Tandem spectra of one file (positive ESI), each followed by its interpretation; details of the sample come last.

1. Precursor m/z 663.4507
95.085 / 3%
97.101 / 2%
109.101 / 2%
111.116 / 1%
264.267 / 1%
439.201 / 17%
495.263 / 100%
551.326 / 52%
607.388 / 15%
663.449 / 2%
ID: Likely Tris(2,4-di-tert-butylphenyl)phosphate, CC(C)(C)c1ccc(OP(=O)(Oc2ccc(C(C)(C)C)cc2C(C)(C)C)Oc2ccc(C(C)(C)C)cc2C(C)(C)C)c(C(C)(C)C)c1 or a close isomer (C42H63O4P, [M+H]+). RT 3504 s.
Assigned peaks: 663.449: precursor | 607.388: C38H56O4P+ loss of C4H8 | 551.326: C34H48O4P+ | 495.263: C30H40O4P+ | 439.201: C26H32O4P+
Structure candidates for C42H63O4P [M+H]+, most likely first: Tris(2,4-di-tert-butylphenyl)phosphate, CC(C)(C)c1ccc(OP(=O)(Oc2ccc(C(C)(C)C)cc2C(C)(C)C)Oc2ccc(C(C)(C)C)cc2C(C)(C)C)c(C(C)(C)C)c1, p=0.40 | tris(3,5-ditert-butylphenyl) phosphate, CC(C)(C)c1cc(OP(=O)(Oc2cc(C(C)(C)C)cc(C(C)(C)C)c2)Oc2cc(C(C)(C)C)cc(C(C)(C)C)c2)cc(C(C)(C)C)c1, p=0.04 | none of these, p=0.56

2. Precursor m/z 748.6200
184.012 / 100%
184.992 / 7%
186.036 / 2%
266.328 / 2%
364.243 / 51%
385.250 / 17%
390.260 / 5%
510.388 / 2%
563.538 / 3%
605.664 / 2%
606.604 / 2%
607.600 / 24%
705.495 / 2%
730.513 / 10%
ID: Mass differences fit C2H8NO4P to 607.600. Ranked ion formulas (unconfirmed): C42H87NO7P+ (71% of fragment height). RT 3506 s.

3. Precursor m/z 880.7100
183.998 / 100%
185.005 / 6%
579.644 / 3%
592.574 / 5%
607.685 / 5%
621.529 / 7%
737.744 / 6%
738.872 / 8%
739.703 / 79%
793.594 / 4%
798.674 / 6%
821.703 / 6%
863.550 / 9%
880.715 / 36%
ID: Ion formula probably C52H99NO7P+. This scan alone may not settle the call. RT 3506 s.

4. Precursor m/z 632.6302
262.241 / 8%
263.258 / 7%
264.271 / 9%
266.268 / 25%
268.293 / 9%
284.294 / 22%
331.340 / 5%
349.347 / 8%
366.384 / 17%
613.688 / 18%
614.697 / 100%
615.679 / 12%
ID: Ion formula probably C42H82NO2+. This scan alone may not settle the call. RT 3513 s.

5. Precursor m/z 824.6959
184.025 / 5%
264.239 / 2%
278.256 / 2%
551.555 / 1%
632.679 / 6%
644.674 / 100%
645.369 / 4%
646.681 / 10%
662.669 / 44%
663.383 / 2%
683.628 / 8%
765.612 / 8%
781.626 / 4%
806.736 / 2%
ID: Ion formula probably C49H94NO8+. This scan alone may not settle the call. RT 3518 s.

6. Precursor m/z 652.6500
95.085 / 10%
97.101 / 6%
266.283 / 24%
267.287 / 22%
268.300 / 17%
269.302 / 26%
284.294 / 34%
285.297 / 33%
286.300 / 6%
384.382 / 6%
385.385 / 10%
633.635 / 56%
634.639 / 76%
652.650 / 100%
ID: Mass differences fit H2O to 634.639. Fragments with one fitting formula: 97.101 C7H13+, 95.085 C7H11+. RT 3519 s.

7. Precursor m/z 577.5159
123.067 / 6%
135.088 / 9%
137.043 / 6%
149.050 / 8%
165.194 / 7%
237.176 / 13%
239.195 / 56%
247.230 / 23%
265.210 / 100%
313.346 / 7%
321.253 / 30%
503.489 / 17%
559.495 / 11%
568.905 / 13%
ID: Ion formula probably C37H69O4+. This scan alone may not settle the call. Much of the strong signal is not assigned to this ion. RT 3521 s.

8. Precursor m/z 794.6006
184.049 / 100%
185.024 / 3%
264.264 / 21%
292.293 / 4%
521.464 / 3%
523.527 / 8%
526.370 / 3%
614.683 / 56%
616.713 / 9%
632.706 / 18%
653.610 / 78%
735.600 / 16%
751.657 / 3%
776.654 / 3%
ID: Ion formula C46H85NO7P+; adduct and structure open. This scan alone may not settle the call. RT 3522 s.
Assigned peaks: 735.600: C45H84O5P+ loss of CHNO2

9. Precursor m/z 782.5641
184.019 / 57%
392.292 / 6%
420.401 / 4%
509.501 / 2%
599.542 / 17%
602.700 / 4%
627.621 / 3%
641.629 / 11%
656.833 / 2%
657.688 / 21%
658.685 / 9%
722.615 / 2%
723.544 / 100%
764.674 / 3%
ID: Ion formula probably C44H81NO8P+. Much of the strong signal is not assigned to this ion. RT 3549 s.

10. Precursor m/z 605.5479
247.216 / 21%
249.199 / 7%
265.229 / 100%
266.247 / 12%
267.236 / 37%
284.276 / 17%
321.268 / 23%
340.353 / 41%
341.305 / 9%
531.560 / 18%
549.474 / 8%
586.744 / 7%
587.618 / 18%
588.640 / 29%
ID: Ion formula C39H73O4+; adduct and structure open. This scan alone may not settle the call. RT 3550 s.

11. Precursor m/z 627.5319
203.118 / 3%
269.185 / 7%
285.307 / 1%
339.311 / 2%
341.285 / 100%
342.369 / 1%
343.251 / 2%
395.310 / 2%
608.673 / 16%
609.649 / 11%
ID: Ion formula probably C41H71O4+. This scan alone may not settle the call. RT 3555 s.

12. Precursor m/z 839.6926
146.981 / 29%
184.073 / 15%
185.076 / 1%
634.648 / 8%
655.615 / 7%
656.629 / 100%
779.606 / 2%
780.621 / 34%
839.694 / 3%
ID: Ion C47H97N2NaO6P+, likely [M+Na]+ of C47H97N2O6P; structure open. RT 3558 s.
Assigned peaks: 839.694: precursor | 780.621: C44H88NNaO6P+ loss of C3H9N | 634.648: C42H84NO2+ | 146.981: C2H5NaO4P+

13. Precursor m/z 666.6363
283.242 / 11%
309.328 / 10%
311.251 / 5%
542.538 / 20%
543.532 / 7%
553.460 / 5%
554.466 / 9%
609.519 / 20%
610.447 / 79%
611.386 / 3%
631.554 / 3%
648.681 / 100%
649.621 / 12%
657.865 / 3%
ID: Ion formula probably C42H84NO4+. Much of the strong signal is not assigned to this ion. RT 3562 s.

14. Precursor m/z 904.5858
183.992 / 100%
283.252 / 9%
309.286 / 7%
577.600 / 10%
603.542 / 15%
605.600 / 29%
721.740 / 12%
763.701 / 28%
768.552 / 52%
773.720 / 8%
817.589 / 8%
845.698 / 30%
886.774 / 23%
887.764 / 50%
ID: Ion formula probably C47H87NO13P+. RT 3566 s.
Assigned peaks: 768.552: C43H79NO8P+ | 605.600: C44H77+ | 183.992: C7H5O4P+•

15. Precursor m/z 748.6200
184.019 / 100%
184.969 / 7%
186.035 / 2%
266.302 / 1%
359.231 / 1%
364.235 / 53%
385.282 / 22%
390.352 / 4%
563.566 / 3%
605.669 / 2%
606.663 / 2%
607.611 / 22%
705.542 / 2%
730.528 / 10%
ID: Ion formula probably C42H87NO7P+. This scan alone may not settle the call. Much of the strong signal is not assigned to this ion. RT 3572 s.

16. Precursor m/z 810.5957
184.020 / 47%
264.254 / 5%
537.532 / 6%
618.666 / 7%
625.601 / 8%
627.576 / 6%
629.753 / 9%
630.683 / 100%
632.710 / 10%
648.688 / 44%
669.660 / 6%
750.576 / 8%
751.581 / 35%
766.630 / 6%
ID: Ion formula probably C46H85NO8P+. Much of the strong signal is not assigned to this ion. RT 3573 s.

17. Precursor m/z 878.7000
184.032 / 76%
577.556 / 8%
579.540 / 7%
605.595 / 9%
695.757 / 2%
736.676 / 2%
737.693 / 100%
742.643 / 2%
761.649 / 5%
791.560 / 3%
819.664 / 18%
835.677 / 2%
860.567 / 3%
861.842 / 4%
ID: Ion formula probably C52H97NO7P+. This scan alone may not settle the call. RT 3577 s.
Assigned peaks: 737.693: C47H94O3P+

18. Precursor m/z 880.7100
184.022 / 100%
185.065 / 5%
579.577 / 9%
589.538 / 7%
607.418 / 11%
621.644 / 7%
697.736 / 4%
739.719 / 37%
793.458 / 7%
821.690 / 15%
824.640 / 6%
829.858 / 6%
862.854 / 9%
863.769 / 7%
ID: Ion formula probably C52H99NO7P+. This scan alone may not settle the call. RT 3580 s.

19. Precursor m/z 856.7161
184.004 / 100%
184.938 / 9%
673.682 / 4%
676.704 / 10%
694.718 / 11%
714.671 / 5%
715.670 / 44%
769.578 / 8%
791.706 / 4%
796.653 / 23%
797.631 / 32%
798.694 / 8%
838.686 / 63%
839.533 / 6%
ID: Ion formula probably C50H98NO9+. This scan alone may not settle the call. RT 3583 s.

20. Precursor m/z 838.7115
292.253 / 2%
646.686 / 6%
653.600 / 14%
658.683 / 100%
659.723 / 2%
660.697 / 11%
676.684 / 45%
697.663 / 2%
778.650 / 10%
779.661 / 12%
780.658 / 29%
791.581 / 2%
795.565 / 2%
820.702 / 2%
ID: Ion C50H96NO8+, likely [M+H]+ of C50H95NO8; structure open. This scan alone may not settle the call. RT 3584 s.
Assigned peaks: 779.661: C47H89NO7+• | 778.650: C47H88NO7+ loss of C3H8O | 676.684: C49H88+• | 660.697: C45H90NO+ | 658.683: C45H88NO+ | 646.686: C44H88NO+

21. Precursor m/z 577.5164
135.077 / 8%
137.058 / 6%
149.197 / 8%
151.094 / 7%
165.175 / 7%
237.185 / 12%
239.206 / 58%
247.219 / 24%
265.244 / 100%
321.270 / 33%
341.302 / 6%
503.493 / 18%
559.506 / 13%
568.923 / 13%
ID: Ion formula C37H69O4+; adduct and structure open. This scan alone may not settle the call. Much of the strong signal is not assigned to this ion. RT 3585 s.

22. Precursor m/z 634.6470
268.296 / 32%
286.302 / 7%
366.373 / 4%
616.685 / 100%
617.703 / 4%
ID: Ion formula C42H84NO2+; adduct and structure open. This scan alone may not settle the call. Much of the strong signal is not assigned to this ion. RT 3587 s.

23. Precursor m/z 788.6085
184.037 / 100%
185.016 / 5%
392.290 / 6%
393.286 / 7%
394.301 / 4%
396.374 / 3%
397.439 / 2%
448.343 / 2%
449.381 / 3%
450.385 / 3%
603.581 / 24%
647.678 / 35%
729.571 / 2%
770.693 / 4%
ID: Ion formula probably C44H87NO8P+. This scan alone may not settle the call. RT 3591 s.
Assigned peaks: 603.581: C37H80O3P+ | 392.290: C20H43NO4P+ | 184.037: C4H11NO5P+

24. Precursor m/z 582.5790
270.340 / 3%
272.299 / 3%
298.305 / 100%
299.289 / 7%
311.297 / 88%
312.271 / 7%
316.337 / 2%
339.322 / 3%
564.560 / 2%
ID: Ion formula probably C37H76NO3+. This scan alone may not settle the call. RT 3601 s.

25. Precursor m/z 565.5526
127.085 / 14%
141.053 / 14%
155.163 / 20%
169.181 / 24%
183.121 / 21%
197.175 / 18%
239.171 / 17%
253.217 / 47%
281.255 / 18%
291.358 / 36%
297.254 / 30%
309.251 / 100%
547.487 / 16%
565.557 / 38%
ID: Ion formula probably C37H73O3+. Another ion of the same compound would help confirm this. Much of the strong signal is not assigned to this ion. RT 3603 s.

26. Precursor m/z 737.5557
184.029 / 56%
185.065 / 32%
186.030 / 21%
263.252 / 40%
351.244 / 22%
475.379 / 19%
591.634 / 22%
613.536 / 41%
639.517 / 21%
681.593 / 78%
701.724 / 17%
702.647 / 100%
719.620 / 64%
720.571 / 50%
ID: Ion formula probably C42H78N2O6P+. This scan alone may not settle the call. RT 3604 s.

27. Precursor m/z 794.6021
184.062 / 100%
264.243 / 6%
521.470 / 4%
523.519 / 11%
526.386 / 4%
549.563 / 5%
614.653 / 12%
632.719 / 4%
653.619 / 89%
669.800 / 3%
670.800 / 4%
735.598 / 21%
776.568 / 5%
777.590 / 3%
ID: Ion formula probably C46H85NO7P+. RT 3605 s.

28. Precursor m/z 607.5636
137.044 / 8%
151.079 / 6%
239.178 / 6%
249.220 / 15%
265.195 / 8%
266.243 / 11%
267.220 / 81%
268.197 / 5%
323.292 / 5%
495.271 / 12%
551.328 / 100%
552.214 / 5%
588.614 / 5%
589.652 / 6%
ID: Ion formula C39H75O4+; adduct and structure open. This scan alone may not settle the call. RT 3613 s.

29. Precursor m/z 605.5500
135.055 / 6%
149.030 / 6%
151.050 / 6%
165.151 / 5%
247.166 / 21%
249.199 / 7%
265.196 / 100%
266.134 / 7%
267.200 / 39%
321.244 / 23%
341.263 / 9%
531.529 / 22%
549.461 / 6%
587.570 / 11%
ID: Ion formula C39H73O4+; adduct and structure open. This scan alone may not settle the call. RT 3615 s.

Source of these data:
Source: Homo sapiens
Acquired on: LTQ Orbitrap Velos
Preparation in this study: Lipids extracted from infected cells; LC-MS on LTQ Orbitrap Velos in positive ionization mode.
Sample: time: 24 h post-infection; treatment: mock infection; method: lipidomics, positive ionization, LTQ Orbitrap Velos; material: cells; strain: 2B4; dose: MOI 5
Data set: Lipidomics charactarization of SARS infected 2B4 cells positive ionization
